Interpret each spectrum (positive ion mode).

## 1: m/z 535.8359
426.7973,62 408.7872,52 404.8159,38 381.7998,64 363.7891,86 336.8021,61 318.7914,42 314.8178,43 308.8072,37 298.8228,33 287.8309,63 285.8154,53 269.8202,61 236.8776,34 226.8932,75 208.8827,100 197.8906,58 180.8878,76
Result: Likely inorganic or metal-containing ion. Confidence 0.80. It comes off at 19.2 min.

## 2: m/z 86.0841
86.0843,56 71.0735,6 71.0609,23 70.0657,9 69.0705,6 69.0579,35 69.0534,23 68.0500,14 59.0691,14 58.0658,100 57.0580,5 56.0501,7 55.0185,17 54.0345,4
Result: Mass differences fit NH3 to 69.0579. Fragments with one fitting formula: 71.0609 C3H7N2+, 70.0657 C4H8N+, 58.0658 C3H8N+, 56.0501 C3H6N+. It comes off at 19.2 min.

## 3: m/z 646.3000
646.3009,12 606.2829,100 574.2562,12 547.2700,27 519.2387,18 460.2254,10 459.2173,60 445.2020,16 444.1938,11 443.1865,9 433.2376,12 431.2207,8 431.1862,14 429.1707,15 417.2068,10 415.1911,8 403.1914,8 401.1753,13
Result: Ranked ion formulas (unconfirmed): C37H44NO9+ 0.41. It comes off at 19.4 min.

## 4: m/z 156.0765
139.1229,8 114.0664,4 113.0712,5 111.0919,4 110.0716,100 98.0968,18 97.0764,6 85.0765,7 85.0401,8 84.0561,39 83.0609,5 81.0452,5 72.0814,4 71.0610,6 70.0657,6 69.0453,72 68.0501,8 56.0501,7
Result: C6H10N3O2+; most likely C6H9N3O2 as [M+H]+. No structure assigned. Confidence 0.88. It comes off at 19.4 min.
Fragment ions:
114.0664 = C4H8N3O+ (C2H2O lost)
113.0712 = C5H9N2O+ (HNCO lost)
110.0716 = C5H8N3+ (CH2O2 lost)
97.0764 = C5H9N2+ (CHNO2 lost)
85.0765 = C4H9N2+ (C2HNO2 lost)
85.0401 = C3H5N2O+ (C3H5NO lost)
84.0561 = C3H6N3+ (C3H4O2 lost)
83.0609 = C4H7N2+ (C2H3NO2 lost)
81.0452 = C4H5N2+ (C2H5NO2 lost)
72.0814 = C4H10N+ (C2N2O2 lost)
71.0610 = C3H7N2+ (C3H3NO2 lost)
70.0657 = C4H8N+ (C2H2N2O2 lost)
69.0453 = C3H5N2+ (C3H5NO2 lost)
68.0501 = C4H6N+ (C2H4N2O2 lost)
56.0501 = C3H6N+ (C3H4N2O2 lost)
Structure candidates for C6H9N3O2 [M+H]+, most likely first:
histidine, NC(Cc1c[nH]cn1)C(=O)O, p=0.14
3-(1-Pyrazolyl)-alanine, NC(Cn1cccn1)C(=O)O, p=0.07
2-(pyrazol-1-ylamino)propanoic acid, CC(Nn1cccn1)C(=O)O, p=0.07
none of these, p=0.72

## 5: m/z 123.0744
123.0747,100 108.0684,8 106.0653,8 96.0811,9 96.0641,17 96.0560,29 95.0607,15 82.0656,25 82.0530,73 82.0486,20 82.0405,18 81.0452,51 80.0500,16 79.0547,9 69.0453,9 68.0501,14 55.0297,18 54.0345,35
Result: Tentative composition C6H8N3+. What was isolated is the M+1 isotope of that ion. Confidence 0.90. It comes off at 19.5 min.

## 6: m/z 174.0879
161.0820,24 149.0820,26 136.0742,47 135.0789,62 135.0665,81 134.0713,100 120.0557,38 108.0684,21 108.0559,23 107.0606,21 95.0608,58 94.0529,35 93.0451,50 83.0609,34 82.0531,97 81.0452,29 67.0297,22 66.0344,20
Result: Fragments with one fitting formula: 108.0559 C5H6N3+, 107.0606 C6H7N2+, 95.0608 C5H7N2+, 83.0609 C4H7N2+, 81.0452 C4H5N2+, 67.0297 C3H3N2+, 66.0344 C4H4N+. It comes off at 19.5 min.

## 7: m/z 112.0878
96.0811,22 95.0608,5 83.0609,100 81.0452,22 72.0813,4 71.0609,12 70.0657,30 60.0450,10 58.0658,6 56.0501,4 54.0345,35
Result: C5H10N3+; most likely C5H9N3 as [M+H]+. No structure assigned. Confidence 0.76. It comes off at 19.7 min.
Fragment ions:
95.0608 = C5H7N2+ (NH3 lost)
83.0609 = C4H7N2+ (CH3N lost)
81.0452 = C4H5N2+ (CH5N lost)
72.0813 = C4H10N+ (CN2 lost)
71.0609 = C3H7N2+ (C2H3N lost)
70.0657 = C4H8N+ (CH2N2 lost)
58.0658 = C3H8N+ (C2H2N2 lost)
56.0501 = C3H6N+ (C2H4N2 lost)
54.0345 = C3H4N+ (C2H6N2 lost)
Structure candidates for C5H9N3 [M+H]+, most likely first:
Betazole, NCCc1ccn[nH]1, p=0.21
N-methyl-1,2-dihydropyrimidin-6-amine, CNC1=CC=NCN1, p=0.03
none of these, p=0.76

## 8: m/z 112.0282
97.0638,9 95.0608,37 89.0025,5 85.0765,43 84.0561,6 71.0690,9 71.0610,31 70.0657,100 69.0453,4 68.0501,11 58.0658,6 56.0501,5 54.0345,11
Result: Fragments with one fitting formula: 54.0345 C3H4N+. It comes off at 19.9 min.

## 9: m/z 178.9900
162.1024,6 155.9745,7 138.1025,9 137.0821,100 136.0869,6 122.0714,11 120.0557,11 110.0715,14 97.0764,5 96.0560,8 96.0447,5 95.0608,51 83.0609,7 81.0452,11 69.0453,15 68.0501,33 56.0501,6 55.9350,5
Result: No confident match or formula. It comes off at 20.0 min.

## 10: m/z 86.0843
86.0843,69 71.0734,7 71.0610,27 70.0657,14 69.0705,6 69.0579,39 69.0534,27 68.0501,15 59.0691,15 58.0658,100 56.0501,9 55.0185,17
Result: Mass differences fit NH3 to 69.0579. Fragments with one fitting formula: 71.0610 C3H7N2+, 70.0657 C4H8N+, 58.0658 C3H8N+, 56.0501 C3H6N+. It comes off at 20.0 min.

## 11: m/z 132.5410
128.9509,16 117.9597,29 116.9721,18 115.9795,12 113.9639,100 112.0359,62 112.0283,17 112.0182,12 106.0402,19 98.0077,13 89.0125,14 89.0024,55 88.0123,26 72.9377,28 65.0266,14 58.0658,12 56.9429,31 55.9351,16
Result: No confident match or formula. It comes off at 20.0 min.

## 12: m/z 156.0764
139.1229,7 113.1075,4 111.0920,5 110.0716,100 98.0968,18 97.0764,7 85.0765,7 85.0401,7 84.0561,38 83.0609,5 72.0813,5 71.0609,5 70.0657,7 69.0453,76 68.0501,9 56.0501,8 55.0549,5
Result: C6H10N3O2+; most likely C6H9N3O2 as [M+H]+. No structure assigned. Confidence 0.88. It comes off at 20.1 min.
Fragment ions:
110.0716 = C5H8N3+ (CH2O2 lost)
97.0764 = C5H9N2+ (CHNO2 lost)
85.0765 = C4H9N2+ (C2HNO2 lost)
85.0401 = C3H5N2O+ (C3H5NO lost)
84.0561 = C3H6N3+ (C3H4O2 lost)
83.0609 = C4H7N2+ (C2H3NO2 lost)
72.0813 = C4H10N+ (C2N2O2 lost)
71.0609 = C3H7N2+ (C3H3NO2 lost)
70.0657 = C4H8N+ (C2H2N2O2 lost)
69.0453 = C3H5N2+ (C3H5NO2 lost)
68.0501 = C4H6N+ (C2H4N2O2 lost)
56.0501 = C3H6N+ (C3H4N2O2 lost)
55.0549 = C4H7+ (C2H3N3O2 lost)
Structure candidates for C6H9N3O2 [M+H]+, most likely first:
histidine, NC(Cc1c[nH]cn1)C(=O)O, p=0.14
3-(1-Pyrazolyl)-alanine, NC(Cn1cccn1)C(=O)O, p=0.07
2-(pyrazol-1-ylamino)propanoic acid, CC(Nn1cccn1)C(=O)O, p=0.07
none of these, p=0.72

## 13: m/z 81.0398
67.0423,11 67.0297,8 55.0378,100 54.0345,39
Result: No confident match or formula. It comes off at 20.3 min.

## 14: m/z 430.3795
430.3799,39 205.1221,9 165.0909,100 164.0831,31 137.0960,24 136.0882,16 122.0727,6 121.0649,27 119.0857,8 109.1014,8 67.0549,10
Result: Fragments with one fitting formula: 121.0649 C8H9O+, 119.0857 C9H11+, 109.1014 C8H13+, 67.0549 C5H7+. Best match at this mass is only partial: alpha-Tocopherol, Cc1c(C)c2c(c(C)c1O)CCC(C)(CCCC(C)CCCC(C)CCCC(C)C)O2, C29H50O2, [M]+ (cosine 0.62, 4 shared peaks). It comes off at 20.4 min.

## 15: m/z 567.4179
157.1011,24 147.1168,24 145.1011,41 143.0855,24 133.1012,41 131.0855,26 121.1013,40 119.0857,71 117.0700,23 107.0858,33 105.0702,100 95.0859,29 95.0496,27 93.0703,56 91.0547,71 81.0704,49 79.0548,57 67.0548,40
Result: Tentative composition C40H55O2+. Class: Prenol lipids. Confidence 0.81. It comes off at 20.4 min.
Fragment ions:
157.1011 = C12H13+
147.1168 = C11H15+
145.1011 = C11H13+
143.0855 = C11H11+
133.1012 = C10H13+
131.0855 = C10H11+
121.1013 = C9H13+
119.0857 = C9H11+
117.0700 = C9H9+
107.0858 = C8H11+
105.0702 = C8H9+
95.0859 = C7H11+
95.0496 = C6H7O+
93.0703 = C7H9+
91.0547 = C7H7+
81.0704 = C6H9+
79.0548 = C6H7+
67.0548 = C5H7+

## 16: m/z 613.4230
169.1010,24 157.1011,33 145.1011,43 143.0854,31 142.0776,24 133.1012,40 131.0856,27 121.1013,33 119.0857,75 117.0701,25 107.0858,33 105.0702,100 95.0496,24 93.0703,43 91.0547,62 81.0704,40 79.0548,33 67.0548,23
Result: Tentative composition C41H57O4+. Confidence 0.72. It comes off at 20.5 min.
Fragment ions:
169.1010 = C13H13+
157.1011 = C12H13+
145.1011 = C11H13+
143.0854 = C11H11+
142.0776 = C11H10+•
133.1012 = C10H13+
131.0856 = C10H11+
121.1013 = C9H13+
119.0857 = C9H11+
117.0701 = C9H9+
107.0858 = C8H11+
105.0702 = C8H9+
95.0496 = C6H7O+
93.0703 = C7H9+
91.0547 = C7H7+
81.0704 = C6H9+
79.0548 = C6H7+
67.0548 = C5H7+

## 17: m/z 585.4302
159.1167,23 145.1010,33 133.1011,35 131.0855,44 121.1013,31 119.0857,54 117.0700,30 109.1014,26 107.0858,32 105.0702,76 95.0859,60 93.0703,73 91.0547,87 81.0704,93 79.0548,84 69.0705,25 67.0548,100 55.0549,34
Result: C40H57O3+; most likely C40H56O3 as [M+H]+. No structure assigned. Class: Prenol lipids. Confidence 0.82. It comes off at 20.5 min.
Fragment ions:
159.1167 = C12H15+
145.1010 = C11H13+
133.1011 = C10H13+
131.0855 = C10H11+
121.1013 = C9H13+
119.0857 = C9H11+
117.0700 = C9H9+
109.1014 = C8H13+
107.0858 = C8H11+
105.0702 = C8H9+
95.0859 = C7H11+
93.0703 = C7H9+
91.0547 = C7H7+
81.0704 = C6H9+
79.0548 = C6H7+
69.0705 = C5H9+
67.0548 = C5H7+
55.0549 = C4H7+

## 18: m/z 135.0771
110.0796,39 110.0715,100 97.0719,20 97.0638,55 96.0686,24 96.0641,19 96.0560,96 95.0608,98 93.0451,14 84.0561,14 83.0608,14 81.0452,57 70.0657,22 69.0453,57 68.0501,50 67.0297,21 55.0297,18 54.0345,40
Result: Mass differences fit 3 H2O to 81.0452. Fragments with one fitting formula: 84.0561 C3H6N3+, 83.0608 C4H7N2+, 70.0657 C4H8N+, 69.0453 C3H5N2+, 68.0501 C4H6N+. Often a marker: 70.0657 (proline immonium); isomers are possible. It comes off at 20.6 min.

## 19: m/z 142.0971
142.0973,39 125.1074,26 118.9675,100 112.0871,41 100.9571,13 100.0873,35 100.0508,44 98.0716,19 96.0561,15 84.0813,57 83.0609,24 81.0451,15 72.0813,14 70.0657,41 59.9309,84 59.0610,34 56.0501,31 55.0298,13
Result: Ion formula C6H12N3O+; adduct and structure open. Confidence 0.93. It comes off at 20.7 min.
Fragment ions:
142.0973 = precursor
112.0871 = C5H10N3+ (CH2O lost)
100.0873 = C4H10N3+ (C2H2O lost)
100.0508 = C3H6N3O+ (C3H6 lost)
98.0716 = C4H8N3+ (C2H4O lost)
96.0561 = C4H6N3+ (C2H6O lost)
84.0813 = C5H10N+ (CH2N2O lost)
83.0609 = C4H7N2+ (C2H5NO lost)
81.0451 = C4H5N2+ (C2H7NO lost)
72.0813 = C4H10N+ (C2H2N2O lost)
70.0657 = C4H8N+ (C2H4N2O lost)
59.0610 = C2H7N2+ (C4H5NO lost)
56.0501 = C3H6N+ (C3H6N2O lost)
55.0298 = C2H3N2+ (C4H9NO lost)

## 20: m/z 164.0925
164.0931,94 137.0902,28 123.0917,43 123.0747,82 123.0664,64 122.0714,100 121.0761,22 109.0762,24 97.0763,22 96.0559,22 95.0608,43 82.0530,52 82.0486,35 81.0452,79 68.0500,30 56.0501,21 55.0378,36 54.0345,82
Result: Fragments with one fitting formula: 123.0917 C7H11N2+, 122.0714 C6H8N3+, 121.0761 C7H9N2+, 109.0762 C6H9N2+, 97.0763 C5H9N2+, 96.0559 C4H6N3+, 95.0608 C5H7N2+, 81.0452 C4H5N2+, 56.0501 C3H6N+. It comes off at 21.0 min.

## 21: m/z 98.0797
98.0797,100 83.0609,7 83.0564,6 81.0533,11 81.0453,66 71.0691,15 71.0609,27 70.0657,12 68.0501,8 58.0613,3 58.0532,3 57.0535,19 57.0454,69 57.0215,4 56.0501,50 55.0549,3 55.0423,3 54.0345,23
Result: Mass differences fit NH3 to 81.0533, HCN to 71.0691. It comes off at 21.2 min.

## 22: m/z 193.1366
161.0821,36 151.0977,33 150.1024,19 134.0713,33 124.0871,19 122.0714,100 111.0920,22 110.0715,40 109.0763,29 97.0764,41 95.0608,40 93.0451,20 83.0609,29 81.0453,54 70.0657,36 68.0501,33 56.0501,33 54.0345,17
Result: No annotation. It comes off at 21.3 min.

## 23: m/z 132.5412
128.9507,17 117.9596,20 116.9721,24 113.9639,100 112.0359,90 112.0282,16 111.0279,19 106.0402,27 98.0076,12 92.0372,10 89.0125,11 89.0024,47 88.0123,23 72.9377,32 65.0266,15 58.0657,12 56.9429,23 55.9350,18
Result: No confident match or formula. It comes off at 21.5 min.

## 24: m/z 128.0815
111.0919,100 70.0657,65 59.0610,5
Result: Tentative composition C5H10N3O+. Much of the strong signal is not assigned to this ion. It comes off at 21.6 min.

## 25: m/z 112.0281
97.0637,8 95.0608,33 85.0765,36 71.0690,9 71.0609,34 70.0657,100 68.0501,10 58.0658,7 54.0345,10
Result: Fragments with one fitting formula: 54.0345 C3H4N+. It comes off at 21.6 min.

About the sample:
Species: Arabidopsis thaliana
MS platform: Q Exactive
Preparation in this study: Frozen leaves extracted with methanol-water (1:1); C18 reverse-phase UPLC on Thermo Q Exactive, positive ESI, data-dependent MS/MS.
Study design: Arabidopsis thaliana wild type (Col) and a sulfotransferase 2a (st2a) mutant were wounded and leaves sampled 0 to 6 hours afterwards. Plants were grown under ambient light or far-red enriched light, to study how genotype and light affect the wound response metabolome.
Sample: material: leaves; treatment: wounding; genotype: sulfotransferase 2a mutant; method: C18 reverse phase, positive ESI, Q Exactive; time: 0 h after wounding; extract: methanol-water (1:1); setting: far-red enriched light
Study: Athaliana WT mutant 0-6h positive mode
Accession: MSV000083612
